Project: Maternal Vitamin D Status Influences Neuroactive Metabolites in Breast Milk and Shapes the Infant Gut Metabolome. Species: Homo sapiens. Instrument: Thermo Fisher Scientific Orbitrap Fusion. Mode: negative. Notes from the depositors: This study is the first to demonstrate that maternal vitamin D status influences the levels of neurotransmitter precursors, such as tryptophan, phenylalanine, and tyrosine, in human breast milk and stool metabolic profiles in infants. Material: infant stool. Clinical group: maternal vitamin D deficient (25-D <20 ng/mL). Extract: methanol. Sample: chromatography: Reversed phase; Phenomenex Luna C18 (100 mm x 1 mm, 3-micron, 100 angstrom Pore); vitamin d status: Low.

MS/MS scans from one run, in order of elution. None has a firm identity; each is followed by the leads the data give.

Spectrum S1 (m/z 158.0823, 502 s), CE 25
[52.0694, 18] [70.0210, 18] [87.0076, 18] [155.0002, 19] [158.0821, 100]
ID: Tentative composition C7H12NO3-.

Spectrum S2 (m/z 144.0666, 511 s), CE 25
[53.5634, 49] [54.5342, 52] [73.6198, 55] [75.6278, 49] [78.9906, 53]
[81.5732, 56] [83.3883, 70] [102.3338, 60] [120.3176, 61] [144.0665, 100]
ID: Tentative composition C6H10NO3-. This scan alone may not settle the call. Some main peaks are unassigned, so the spectrum may be mixed.

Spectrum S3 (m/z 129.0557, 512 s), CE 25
[79.7433, 14] [85.0655, 100] [C5H9O- (loss of CO2)] [87.0448, 28] [C4H7O2- (loss of C2H2O)] [95.2136, 15] [102.5539, 19]
[104.7157, 16] [119.6603, 17]
ID: Ion C6H9O3-, likely [M-H]- of C6H10O3; structure open. Estimated probability 0.96.

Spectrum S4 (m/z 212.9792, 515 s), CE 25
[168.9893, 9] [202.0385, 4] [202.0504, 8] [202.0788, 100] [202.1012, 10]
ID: Ion formula C4F7O2-; adduct and structure open. Some main peaks are unassigned, so the spectrum may be mixed.

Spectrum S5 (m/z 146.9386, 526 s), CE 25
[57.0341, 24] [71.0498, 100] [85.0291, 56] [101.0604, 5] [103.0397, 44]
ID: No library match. Formula: undetermined. The spectrum may be mixed.

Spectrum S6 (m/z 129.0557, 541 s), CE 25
[64.8255, 17] [83.1588, 18] [85.0655, 100] [C5H9O- (loss of CO2)] [87.0448, 35] [C4H7O2- (loss of C2H2O)]
ID: Ion C6H9O3-, likely [M-H]- of C6H10O3; structure open. This scan alone may not settle the call. Estimated probability 0.76.
Structure candidates for C6H10O3 [M-H]-, most likely first: 4-hydroxyhex-2-enoic acid, CCC(O)C=CC(=O)O 12% | other 88%

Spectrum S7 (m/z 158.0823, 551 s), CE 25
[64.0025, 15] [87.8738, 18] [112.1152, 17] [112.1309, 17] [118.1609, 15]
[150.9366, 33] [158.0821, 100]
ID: Tentative composition C7H12NO3-. Some main peaks are unassigned, so the spectrum may be mixed.

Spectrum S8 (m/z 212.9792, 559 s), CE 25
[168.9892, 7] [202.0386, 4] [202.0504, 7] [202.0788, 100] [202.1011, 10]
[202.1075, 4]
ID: Ion formula C4F7O2-; adduct and structure open. Some main peaks are unassigned, so the spectrum may be mixed.

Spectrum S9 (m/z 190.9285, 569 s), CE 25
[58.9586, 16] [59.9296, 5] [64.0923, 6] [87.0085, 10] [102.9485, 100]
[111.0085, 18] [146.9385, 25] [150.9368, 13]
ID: Reads as inorganic or metal-containing ion. Estimated probability 0.80.

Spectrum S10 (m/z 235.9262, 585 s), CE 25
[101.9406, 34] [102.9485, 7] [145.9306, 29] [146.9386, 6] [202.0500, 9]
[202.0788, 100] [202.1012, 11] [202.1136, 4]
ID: Reads as inorganic or metal-containing ion. Estimated probability 0.80.

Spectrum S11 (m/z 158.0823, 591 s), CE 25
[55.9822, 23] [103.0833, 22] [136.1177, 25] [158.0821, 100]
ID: Tentative composition C7H12NO3-.

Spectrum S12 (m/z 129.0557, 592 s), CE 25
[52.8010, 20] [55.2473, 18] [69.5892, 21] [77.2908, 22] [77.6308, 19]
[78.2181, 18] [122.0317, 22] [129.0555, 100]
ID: Ion formula C6H9O3-; adduct and structure open. This scan alone may not settle the call. Some main peaks are unassigned, so the spectrum may be mixed.

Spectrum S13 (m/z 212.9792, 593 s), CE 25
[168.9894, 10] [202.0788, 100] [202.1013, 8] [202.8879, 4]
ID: Ion formula C4F7O2-; adduct and structure open. Some main peaks are unassigned, so the spectrum may be mixed.

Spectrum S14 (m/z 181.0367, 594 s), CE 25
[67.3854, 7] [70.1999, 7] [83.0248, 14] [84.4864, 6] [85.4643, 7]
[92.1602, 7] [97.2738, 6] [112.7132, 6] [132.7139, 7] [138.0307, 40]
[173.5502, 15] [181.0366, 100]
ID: [M-H]- of C6H6N4O3; a weak lead is 1-methyluric acid, Cn1c(=O)[nH]c2[nH]c(=O)[nH]c2c1=O or something close to it.

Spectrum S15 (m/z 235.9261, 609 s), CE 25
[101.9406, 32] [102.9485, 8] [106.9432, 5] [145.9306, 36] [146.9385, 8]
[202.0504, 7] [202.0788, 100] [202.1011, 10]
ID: Reads as inorganic or metal-containing ion. Estimated probability 0.80.

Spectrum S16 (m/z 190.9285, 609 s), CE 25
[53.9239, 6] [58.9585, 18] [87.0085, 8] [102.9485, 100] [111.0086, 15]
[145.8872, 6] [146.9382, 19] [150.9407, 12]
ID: Reads as inorganic or metal-containing ion. Estimated probability 0.80.
